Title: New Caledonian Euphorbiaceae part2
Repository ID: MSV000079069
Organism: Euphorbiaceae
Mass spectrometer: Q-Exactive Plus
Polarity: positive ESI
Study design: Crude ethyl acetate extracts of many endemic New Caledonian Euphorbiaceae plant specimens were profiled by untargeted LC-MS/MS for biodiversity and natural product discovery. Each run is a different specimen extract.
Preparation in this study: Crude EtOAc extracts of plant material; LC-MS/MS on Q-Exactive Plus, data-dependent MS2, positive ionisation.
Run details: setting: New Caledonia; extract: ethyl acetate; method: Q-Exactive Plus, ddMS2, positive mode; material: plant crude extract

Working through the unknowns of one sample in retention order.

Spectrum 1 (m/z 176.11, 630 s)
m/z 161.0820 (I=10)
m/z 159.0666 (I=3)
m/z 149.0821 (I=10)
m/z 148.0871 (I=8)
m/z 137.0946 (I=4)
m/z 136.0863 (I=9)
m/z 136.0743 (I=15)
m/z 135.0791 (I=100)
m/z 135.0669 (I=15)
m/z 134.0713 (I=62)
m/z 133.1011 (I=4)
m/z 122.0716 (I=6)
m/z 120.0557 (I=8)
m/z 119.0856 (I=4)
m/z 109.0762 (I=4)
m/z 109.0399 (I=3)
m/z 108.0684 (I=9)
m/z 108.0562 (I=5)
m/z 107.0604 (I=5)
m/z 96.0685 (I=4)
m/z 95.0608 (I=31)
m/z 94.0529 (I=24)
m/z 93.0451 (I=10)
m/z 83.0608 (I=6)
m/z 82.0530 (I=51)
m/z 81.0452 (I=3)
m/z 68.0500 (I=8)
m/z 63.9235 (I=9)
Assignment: No confident formula. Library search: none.

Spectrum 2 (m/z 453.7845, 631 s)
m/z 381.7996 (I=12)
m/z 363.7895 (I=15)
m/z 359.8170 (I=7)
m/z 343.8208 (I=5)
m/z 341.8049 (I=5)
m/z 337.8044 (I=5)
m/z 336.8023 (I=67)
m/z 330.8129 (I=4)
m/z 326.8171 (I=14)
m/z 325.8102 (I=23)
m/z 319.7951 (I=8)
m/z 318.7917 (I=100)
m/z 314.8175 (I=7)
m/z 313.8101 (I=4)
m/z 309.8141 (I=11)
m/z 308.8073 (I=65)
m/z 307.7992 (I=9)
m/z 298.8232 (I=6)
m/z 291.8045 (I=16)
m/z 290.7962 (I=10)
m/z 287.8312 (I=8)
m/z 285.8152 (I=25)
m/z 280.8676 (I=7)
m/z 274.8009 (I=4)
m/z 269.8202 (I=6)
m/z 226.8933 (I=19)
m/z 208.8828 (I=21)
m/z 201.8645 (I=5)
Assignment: Reads as inorganic or metal-containing ion.

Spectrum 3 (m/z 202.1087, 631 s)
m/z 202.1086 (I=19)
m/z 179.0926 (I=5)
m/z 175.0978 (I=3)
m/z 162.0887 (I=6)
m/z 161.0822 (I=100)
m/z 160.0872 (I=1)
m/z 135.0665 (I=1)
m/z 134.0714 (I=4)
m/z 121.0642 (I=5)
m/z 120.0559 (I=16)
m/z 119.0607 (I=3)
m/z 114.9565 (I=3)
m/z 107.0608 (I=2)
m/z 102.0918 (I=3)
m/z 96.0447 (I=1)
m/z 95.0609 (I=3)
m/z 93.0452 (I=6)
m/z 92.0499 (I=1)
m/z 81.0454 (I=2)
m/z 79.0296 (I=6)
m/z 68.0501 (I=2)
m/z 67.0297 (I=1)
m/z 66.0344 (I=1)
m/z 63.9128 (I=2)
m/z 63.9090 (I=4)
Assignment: Low-mass fragments fit 161.0822 C8H9N4+, 120.0559 C6H6N3+, 93.0452 C5H5N2+, 79.0296 C4H3N2+. No confident formula. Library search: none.

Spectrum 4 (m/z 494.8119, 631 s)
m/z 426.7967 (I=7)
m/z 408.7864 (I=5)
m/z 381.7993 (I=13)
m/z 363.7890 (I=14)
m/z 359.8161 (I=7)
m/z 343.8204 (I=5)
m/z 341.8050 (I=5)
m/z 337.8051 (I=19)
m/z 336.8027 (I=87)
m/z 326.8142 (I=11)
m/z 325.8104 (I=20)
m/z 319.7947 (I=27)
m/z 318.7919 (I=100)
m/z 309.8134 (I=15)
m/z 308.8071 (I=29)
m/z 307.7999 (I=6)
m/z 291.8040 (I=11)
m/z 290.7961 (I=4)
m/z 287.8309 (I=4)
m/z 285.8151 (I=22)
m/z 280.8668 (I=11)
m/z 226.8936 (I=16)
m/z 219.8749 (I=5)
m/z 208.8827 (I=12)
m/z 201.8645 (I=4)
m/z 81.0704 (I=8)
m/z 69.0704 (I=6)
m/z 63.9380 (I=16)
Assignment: Reads as inorganic or metal-containing ion.

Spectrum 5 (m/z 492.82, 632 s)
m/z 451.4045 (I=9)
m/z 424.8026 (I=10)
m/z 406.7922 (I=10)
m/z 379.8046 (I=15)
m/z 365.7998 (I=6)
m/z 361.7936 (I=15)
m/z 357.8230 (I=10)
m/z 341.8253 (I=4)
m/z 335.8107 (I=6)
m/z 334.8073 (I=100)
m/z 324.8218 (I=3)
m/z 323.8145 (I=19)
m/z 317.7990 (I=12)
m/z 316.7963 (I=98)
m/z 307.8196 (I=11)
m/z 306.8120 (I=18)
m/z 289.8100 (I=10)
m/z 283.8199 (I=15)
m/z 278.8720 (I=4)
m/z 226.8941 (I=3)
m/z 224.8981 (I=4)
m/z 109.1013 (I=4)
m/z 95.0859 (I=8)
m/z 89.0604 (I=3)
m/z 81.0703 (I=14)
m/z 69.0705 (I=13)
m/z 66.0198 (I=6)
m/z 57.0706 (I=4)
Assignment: Reads as inorganic or metal-containing ion.

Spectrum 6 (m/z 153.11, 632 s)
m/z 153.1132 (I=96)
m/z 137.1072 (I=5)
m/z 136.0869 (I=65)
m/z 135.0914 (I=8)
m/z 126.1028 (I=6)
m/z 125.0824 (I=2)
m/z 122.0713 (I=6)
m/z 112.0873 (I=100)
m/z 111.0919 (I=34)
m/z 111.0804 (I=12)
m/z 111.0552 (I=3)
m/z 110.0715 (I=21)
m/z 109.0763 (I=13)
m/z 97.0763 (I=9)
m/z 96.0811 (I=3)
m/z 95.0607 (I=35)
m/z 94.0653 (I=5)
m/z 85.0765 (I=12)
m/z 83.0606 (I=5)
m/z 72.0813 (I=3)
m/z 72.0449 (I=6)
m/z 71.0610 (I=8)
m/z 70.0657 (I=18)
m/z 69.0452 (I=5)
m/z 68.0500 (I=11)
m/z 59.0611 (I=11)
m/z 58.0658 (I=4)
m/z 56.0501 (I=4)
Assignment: Low-mass fragments fit 85.0765 C4H9N2+, 71.0610 C3H7N2+, 70.0657 C4H8N+, 59.0611 C2H7N2+. Often a marker: 70.0657 (proline immonium); isomers are possible. No confident formula. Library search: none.

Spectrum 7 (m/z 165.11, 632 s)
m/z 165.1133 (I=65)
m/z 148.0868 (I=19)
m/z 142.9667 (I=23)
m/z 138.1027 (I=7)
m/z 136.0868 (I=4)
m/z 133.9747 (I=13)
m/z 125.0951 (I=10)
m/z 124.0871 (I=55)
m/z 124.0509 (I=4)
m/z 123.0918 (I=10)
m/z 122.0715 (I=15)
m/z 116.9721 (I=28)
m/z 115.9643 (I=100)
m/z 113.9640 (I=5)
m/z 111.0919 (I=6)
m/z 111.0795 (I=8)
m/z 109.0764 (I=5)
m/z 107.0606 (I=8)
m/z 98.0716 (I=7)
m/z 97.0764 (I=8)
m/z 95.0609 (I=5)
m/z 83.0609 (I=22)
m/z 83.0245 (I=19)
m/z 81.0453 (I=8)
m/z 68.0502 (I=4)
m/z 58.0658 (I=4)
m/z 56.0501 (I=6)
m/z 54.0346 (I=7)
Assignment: Low-mass fragments fit 111.0919 C6H11N2+, 98.0716 C4H8N3+, 97.0764 C5H9N2+, 83.0609 C4H7N2+, 56.0501 C3H6N+, 54.0346 C3H4N+. No confident formula. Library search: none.

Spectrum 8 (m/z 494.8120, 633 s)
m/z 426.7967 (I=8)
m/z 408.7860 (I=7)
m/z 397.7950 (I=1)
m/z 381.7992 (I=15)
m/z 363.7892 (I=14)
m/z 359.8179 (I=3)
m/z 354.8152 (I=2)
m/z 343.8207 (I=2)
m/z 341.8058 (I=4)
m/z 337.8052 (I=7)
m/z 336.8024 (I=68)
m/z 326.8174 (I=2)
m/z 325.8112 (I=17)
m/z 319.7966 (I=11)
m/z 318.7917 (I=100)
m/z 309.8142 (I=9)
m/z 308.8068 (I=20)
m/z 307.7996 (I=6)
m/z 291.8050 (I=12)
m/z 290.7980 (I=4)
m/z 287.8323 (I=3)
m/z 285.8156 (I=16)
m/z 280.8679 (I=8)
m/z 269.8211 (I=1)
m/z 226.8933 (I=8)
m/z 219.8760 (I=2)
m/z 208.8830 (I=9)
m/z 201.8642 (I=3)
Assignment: Reads as inorganic or metal-containing ion.

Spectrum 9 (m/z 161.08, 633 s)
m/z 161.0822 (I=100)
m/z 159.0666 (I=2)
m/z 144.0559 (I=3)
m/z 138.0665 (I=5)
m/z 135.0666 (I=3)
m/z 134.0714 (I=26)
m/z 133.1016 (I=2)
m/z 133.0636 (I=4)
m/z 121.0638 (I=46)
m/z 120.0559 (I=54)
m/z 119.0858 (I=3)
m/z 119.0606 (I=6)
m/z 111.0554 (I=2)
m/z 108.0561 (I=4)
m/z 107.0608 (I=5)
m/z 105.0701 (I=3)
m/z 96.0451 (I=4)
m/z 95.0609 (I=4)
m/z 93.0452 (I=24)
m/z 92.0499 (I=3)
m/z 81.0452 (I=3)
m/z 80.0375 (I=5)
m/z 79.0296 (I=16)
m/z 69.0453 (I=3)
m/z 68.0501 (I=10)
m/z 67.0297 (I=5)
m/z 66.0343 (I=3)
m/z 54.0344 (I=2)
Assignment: Low-mass fragments fit 108.0561 C5H6N3+, 107.0608 C6H7N2+, 96.0451 C5H6NO+, 95.0609 C5H7N2+, 93.0452 C5H5N2+, 81.0452 C4H5N2+, 79.0296 C4H3N2+, 69.0453 C3H5N2+, 68.0501 C4H6N+, 67.0297 C3H3N2+, 66.0343 C4H4N+. No confident formula. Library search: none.

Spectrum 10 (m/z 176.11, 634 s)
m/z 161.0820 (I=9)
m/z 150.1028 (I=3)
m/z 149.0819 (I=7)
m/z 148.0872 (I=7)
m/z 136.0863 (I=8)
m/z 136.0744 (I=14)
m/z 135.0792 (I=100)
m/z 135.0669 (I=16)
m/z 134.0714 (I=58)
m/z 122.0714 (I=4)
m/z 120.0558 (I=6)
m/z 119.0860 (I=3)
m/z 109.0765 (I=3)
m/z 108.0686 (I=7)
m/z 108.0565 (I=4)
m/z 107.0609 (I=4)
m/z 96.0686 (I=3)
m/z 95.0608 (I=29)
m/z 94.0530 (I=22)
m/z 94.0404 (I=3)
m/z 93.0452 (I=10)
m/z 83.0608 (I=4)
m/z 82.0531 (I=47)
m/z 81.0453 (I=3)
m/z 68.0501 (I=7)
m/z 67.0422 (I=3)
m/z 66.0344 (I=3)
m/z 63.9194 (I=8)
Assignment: No confident formula. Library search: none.

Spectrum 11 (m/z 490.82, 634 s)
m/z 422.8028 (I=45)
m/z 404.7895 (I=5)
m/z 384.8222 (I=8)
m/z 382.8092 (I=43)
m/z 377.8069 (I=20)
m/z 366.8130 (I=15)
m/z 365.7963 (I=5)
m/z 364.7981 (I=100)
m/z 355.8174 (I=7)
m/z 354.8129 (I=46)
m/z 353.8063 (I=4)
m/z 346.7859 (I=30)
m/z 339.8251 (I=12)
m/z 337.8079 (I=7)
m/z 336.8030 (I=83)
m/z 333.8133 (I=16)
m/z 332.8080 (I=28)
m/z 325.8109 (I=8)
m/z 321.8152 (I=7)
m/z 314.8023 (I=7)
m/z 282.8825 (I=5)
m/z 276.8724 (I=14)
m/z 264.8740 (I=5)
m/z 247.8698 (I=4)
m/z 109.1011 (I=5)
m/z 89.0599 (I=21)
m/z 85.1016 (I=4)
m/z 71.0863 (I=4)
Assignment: Reads as inorganic or metal-containing ion.

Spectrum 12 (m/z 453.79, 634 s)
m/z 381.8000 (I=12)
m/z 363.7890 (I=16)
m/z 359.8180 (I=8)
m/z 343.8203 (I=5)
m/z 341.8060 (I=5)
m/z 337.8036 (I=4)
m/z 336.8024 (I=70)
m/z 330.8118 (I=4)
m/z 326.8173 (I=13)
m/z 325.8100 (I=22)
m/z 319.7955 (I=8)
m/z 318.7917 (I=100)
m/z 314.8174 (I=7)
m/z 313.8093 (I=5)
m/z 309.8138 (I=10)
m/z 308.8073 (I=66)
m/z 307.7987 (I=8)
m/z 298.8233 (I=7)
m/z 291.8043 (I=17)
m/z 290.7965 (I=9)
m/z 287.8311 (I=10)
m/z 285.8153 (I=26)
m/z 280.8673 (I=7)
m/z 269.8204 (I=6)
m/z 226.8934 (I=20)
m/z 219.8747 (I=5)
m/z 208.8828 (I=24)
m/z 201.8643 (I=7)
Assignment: Reads as inorganic or metal-containing ion.

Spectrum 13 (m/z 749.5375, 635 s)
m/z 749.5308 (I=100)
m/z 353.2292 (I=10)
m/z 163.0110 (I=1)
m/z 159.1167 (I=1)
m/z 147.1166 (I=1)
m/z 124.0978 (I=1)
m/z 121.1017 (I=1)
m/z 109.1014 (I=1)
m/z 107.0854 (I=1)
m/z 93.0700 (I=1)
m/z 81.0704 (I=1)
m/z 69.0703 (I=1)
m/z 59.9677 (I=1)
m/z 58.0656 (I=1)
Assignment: Low-mass fragments fit 159.1167 C12H15+, 147.1166 C11H15+, 121.1017 C9H13+, 109.1014 C8H13+, 107.0854 C8H11+, 93.0700 C7H9+, 81.0704 C6H9+, 69.0703 C5H9+, 58.0656 C3H8N+. No confident formula. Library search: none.

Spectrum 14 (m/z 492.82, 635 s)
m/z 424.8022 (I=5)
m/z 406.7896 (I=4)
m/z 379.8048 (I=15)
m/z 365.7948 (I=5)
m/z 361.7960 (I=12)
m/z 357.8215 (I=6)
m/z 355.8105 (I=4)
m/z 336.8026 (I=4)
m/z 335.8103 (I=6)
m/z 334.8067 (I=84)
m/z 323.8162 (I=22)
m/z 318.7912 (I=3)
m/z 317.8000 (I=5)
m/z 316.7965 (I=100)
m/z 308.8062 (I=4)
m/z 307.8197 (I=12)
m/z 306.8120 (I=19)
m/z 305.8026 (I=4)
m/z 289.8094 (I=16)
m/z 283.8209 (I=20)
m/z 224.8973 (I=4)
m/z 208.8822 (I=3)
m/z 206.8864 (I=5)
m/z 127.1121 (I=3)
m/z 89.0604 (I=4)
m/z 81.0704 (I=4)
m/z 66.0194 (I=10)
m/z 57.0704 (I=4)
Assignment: Reads as inorganic or metal-containing ion.

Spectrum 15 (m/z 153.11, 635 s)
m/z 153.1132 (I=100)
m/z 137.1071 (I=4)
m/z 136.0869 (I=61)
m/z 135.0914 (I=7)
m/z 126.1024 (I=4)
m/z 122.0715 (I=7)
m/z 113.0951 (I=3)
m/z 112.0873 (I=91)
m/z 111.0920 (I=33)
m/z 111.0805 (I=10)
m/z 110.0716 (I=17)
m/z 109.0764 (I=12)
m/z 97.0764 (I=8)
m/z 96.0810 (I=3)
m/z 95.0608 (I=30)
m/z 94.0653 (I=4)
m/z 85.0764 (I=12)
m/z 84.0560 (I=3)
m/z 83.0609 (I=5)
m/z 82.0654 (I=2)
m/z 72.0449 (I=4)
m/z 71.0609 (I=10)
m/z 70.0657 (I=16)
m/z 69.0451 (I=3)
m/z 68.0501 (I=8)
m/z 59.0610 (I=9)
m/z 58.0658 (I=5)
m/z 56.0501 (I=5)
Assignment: Low-mass fragments fit 85.0764 C4H9N2+, 71.0609 C3H7N2+, 70.0657 C4H8N+, 59.0610 C2H7N2+, 58.0658 C3H8N+, 56.0501 C3H6N+. Often a marker: 70.0657 (proline immonium); isomers are possible. No confident formula. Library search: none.

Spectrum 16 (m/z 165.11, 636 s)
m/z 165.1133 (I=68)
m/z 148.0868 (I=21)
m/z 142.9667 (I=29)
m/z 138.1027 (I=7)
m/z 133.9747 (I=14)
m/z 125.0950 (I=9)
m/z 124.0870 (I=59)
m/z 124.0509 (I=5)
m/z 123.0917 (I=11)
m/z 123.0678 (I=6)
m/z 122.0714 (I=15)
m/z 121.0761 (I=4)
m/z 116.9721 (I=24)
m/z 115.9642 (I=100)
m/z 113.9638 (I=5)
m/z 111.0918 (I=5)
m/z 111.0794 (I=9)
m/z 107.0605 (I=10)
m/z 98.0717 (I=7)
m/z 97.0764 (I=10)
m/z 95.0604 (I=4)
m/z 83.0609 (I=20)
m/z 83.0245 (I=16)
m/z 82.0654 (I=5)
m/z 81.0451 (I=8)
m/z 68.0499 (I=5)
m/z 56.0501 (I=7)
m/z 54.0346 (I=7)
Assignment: Low-mass fragments fit 98.0717 C4H8N3+, 97.0764 C5H9N2+, 83.0609 C4H7N2+, 56.0501 C3H6N+, 54.0346 C3H4N+. No confident formula. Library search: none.

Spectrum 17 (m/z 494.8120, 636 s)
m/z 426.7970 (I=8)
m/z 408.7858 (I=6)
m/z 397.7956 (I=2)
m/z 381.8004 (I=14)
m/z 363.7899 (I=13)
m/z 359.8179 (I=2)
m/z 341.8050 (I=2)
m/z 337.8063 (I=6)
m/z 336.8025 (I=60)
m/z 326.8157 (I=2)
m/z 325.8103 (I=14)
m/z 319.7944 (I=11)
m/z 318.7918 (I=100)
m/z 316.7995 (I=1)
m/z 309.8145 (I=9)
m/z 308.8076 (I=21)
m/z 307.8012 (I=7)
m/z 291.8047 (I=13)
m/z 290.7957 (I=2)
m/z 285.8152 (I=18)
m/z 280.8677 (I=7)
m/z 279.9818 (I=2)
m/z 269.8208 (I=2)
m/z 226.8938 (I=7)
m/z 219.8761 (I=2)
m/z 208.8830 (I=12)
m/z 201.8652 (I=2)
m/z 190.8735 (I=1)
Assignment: Reads as inorganic or metal-containing ion.

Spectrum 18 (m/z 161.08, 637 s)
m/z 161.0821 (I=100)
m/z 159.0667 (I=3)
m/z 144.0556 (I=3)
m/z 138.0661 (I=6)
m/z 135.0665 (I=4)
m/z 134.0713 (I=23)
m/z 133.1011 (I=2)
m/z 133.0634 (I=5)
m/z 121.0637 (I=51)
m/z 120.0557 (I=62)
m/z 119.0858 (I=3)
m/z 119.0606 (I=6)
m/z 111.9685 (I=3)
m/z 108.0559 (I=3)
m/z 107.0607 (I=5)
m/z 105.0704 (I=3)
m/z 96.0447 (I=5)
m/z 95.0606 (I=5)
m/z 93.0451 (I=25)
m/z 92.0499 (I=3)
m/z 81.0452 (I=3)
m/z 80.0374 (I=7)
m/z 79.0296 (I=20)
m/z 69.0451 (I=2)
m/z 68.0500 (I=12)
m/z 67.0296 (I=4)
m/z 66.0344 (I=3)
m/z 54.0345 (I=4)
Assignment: Low-mass fragments fit 108.0559 C5H6N3+, 107.0607 C6H7N2+, 96.0447 C5H6NO+, 95.0606 C5H7N2+, 93.0451 C5H5N2+, 79.0296 C4H3N2+, 68.0500 C4H6N+, 67.0296 C3H3N2+, 54.0345 C3H4N+. No confident formula. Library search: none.

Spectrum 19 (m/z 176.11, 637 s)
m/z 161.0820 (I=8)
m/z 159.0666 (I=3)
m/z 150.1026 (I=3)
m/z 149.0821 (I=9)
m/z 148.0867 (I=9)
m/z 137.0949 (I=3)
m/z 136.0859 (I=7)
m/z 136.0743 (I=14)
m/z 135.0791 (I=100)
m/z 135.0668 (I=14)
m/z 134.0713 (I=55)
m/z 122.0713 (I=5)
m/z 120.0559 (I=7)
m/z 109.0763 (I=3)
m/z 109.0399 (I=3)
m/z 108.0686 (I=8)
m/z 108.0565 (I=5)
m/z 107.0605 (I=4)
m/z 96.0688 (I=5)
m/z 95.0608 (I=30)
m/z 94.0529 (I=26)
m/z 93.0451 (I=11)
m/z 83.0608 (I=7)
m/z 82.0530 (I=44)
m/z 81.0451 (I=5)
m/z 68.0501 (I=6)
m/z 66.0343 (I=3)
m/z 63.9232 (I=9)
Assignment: No confident formula. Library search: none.
